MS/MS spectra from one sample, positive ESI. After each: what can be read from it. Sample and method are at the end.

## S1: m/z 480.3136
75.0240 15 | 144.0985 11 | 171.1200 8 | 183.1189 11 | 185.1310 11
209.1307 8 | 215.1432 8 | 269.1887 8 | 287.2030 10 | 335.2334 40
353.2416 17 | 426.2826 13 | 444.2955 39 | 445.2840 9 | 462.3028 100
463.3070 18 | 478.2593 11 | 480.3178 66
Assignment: Mass differences fit H2O to 462.3028, 3 H2O to 426.2826. No confident formula. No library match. Elutes at 324 s.

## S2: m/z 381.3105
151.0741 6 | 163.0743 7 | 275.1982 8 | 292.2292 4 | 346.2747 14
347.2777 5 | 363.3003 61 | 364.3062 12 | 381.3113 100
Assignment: Ion formula probably C22H41N2O3+. This scan alone may not settle the call. Estimated probability 0.87. Elutes at 325 s.
Assigned peaks: 151.0741 C9H11O2+; 163.0743 C10H11O2+; 363.3003 C22H39N2O2+; 381.3113 C22H41N2O3+ precursor

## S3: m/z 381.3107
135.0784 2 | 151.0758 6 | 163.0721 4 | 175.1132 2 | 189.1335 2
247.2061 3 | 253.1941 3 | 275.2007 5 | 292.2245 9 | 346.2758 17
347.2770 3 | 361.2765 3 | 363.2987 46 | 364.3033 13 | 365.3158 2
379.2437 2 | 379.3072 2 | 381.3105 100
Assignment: Ion formula probably C22H41N2O3+. This scan alone may not settle the call. Elutes at 326 s.

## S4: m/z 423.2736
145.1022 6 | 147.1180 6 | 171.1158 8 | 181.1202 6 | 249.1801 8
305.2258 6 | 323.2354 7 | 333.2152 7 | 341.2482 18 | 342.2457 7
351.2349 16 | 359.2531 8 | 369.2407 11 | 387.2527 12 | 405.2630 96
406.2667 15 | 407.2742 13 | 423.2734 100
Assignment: Ion formula probably C24H39O6+. This scan alone may not settle the call. Estimated probability 0.75. Elutes at 326 s.
Assigned peaks: 171.1158 C13H15+; 305.2258 C23H29+; 323.2354 C23H31O+; 369.2407 C24H33O3+; 387.2527 C24H35O4+; 405.2630 C24H37O5+; 423.2734 C24H39O6+ precursor

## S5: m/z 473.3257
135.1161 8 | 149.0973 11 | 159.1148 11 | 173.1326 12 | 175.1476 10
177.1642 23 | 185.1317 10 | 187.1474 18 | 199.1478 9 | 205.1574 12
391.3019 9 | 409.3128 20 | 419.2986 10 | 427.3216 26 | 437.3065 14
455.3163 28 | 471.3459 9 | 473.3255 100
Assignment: The ion is C29H45O5+. This scan alone may not settle the call. Elutes at 327 s.

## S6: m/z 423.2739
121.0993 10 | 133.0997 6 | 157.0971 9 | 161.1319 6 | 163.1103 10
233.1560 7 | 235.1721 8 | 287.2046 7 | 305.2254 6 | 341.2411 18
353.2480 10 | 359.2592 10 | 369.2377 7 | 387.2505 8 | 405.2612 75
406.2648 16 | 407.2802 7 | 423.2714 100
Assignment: Ion formula probably C24H39O6+. Estimated probability 0.83. Elutes at 327 s.
Assigned peaks: 133.0997 C10H13+; 161.1319 C12H17+; 163.1103 C11H15O+; 305.2254 C23H29+; 387.2505 C24H35O4+; 405.2612 C24H37O5+; 423.2714 C24H39O6+ precursor

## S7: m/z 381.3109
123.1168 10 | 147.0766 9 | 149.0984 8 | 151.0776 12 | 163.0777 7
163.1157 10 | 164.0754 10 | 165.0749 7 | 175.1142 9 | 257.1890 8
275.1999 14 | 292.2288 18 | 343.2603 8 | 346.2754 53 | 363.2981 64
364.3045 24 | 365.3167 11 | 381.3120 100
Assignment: Small ions: 123.1168 C9H15+. No confident formula. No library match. Elutes at 327 s.

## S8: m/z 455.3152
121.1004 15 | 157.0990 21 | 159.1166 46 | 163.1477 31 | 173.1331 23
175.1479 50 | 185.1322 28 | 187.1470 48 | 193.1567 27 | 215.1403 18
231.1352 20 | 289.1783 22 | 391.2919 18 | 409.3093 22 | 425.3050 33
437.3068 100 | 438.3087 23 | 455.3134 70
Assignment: The ion is C29H43O4+. Elutes at 327 s.

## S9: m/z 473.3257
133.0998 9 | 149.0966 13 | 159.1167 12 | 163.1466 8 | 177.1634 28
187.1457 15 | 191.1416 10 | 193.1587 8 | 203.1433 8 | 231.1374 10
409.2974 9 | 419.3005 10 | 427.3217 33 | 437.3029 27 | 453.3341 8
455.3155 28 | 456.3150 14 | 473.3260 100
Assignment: The ion is C29H45O5+. This scan alone may not settle the call. Elutes at 328 s.

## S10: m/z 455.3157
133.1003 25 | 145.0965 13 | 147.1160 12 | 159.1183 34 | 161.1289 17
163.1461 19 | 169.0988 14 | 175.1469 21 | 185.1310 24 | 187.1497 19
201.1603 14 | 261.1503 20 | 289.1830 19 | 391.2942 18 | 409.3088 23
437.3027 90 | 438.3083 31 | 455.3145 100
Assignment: Ion formula probably C29H43O4+. This scan alone may not settle the call. Elutes at 328 s.

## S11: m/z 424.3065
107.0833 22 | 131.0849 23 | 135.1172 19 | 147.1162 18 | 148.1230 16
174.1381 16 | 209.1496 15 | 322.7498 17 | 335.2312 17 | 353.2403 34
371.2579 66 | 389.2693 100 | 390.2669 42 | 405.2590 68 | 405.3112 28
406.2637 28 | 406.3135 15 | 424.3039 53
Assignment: Ion formula probably C24H42NO5+. This scan alone may not settle the call. Elutes at 328 s.

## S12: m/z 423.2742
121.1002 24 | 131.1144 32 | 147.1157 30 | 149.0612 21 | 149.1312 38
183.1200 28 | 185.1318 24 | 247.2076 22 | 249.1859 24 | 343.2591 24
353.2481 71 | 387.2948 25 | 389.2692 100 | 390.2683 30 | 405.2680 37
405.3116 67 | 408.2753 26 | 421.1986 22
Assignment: Small ions: 149.1312 C11H17+, 147.1157 C11H15+, 121.1002 C9H13+. No confident formula. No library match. Elutes at 328 s.

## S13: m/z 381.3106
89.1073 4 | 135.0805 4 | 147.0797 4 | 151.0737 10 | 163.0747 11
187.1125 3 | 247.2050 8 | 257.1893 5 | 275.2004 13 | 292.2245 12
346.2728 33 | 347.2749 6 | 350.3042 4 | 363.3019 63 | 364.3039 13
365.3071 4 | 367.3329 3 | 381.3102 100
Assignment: Ion formula probably C22H41N2O3+. Elutes at 329 s.

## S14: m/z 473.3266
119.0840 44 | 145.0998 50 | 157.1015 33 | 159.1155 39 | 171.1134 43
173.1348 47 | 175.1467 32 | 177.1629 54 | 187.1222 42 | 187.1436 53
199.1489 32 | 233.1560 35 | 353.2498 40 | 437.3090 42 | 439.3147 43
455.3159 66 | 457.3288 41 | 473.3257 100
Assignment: Ion formula probably C29H45O5+. Elutes at 329 s.

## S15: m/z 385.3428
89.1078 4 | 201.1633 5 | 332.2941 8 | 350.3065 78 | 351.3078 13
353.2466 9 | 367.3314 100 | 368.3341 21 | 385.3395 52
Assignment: Ion formula probably C22H45N2O3+. This scan alone may not settle the call. Elutes at 331 s.

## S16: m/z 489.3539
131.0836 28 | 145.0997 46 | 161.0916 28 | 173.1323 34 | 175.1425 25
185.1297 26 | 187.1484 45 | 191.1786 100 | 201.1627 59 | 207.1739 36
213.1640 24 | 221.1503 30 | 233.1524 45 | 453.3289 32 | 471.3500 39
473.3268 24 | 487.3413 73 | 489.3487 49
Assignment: Ion formula probably C30H49O5+. This scan alone may not settle the call. Elutes at 331 s.

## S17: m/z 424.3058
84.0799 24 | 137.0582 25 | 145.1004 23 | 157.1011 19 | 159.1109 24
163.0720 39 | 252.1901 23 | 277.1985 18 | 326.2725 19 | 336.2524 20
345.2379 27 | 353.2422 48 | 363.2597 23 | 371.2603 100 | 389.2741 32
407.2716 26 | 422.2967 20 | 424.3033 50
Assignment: Ion formula probably C24H42NO5+. Elutes at 331 s.

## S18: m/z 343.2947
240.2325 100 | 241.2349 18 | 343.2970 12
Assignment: The ion is C19H39N2O3+. This scan alone may not settle the call. Elutes at 332 s.

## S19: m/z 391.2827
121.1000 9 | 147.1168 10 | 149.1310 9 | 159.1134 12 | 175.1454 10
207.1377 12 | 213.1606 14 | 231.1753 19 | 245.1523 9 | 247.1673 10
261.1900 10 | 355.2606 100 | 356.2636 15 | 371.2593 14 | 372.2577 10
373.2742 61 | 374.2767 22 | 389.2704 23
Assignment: The ion is C24H39O4+. This scan alone may not settle the call. Elutes at 333 s.

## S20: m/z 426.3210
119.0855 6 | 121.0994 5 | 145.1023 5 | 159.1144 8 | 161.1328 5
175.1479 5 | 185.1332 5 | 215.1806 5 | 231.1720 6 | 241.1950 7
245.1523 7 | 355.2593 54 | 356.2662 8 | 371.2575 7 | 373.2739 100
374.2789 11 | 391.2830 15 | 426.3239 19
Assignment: [M+NH4]+ of C24H40O5; probably cholic acid, CC(CCC(=O)O)C1CCC2C3C(O)CC4CC(O)CCC4(C)C3CC(O)C12C or a near isomer. Class: Steroids and steroid derivatives. This scan alone may not settle the call. Estimated probability 0.72. Elutes at 334 s.
Chance of each structure for C24H40O5 [M+NH4]+: Muricholic acid, CC(CCC(=O)O)C1CCC2C3C(O)C(O)C4CC(O)CCC4(C)C3CCC12C (0.30); 1beta,3alpha,7alpha-Trihydroxy-5beta-cholan-24-oic Acid, CC(CCC(=O)O)C1CCC2C3C(O)CC4CC(O)CC(O)C4(C)C3CCC12C (0.05); 1,3,12-Trihydroxycholan-24-oic acid, CC(CCC(=O)O)C1CCC2C3CCC4CC(O)CC(O)C4(C)C3CC(O)C12C (0.05); cholic acid, CC(CCC(=O)O)C1CCC2C3C(O)CC4CC(O)CCC4(C)C3CC(O)C12C (0.04); CC(CCC(=O)O)C1CC(O)C2C3CCC4CC(O)CCC4(C)C3C(O)CC12C (0.04); something else (0.52)
Assigned peaks: 119.0855 C9H11+; 161.1328 C12H17+; 175.1479 C13H19+; 373.2739 C24H37O3+; 391.2830 C24H39O4+; 426.3239 C24H44NO5+ precursor

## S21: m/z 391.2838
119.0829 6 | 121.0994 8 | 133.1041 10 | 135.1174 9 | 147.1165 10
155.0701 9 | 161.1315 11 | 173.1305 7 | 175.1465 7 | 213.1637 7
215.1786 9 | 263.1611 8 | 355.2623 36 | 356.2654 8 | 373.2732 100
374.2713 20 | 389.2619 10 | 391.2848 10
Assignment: The ion is C24H39O4+. This scan alone may not settle the call. Estimated probability 0.97. Elutes at 335 s.
Assigned peaks: 147.1165 C11H15+; 155.0701 C8H11O3+; 161.1315 C12H17+; 175.1465 C13H19+; 213.1637 C16H21+; 215.1786 C16H23+; 355.2623 C24H35O2+; 373.2732 C24H37O3+; 391.2848 C24H39O4+ precursor

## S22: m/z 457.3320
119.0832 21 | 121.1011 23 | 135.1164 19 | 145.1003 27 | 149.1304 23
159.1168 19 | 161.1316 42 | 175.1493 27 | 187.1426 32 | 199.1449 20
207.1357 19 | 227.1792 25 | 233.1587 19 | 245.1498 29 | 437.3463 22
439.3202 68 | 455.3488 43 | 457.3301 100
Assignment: Ion formula probably C29H45O4+. Elutes at 335 s.

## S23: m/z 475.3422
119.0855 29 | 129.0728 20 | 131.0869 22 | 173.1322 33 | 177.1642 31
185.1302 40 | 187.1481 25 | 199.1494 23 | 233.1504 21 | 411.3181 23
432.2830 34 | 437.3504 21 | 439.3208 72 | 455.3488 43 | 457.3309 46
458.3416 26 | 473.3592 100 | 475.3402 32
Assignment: Ion formula probably C29H47O5+. Elutes at 336 s.

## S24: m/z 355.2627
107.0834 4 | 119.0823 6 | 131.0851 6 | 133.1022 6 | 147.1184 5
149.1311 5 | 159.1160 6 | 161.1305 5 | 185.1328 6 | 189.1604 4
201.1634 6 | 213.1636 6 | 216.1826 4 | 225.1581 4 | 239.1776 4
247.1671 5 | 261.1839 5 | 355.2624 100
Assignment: The ion is C24H35O2+. Elutes at 336 s.

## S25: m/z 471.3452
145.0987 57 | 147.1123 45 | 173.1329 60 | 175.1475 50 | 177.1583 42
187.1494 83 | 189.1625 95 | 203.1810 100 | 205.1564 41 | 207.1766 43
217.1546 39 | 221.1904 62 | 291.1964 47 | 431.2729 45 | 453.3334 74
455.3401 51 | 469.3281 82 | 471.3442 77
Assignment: The ion is C30H47O4+. Elutes at 337 s.

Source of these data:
Organism: Mus musculus
Mass spectrometer: Bruker impact HD (Q-TOF)
Preparation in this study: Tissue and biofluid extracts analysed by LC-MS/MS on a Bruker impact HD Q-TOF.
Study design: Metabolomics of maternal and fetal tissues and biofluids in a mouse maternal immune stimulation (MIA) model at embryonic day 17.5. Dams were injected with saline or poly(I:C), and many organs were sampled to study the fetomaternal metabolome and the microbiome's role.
Time: embryonic day 17.5
Title: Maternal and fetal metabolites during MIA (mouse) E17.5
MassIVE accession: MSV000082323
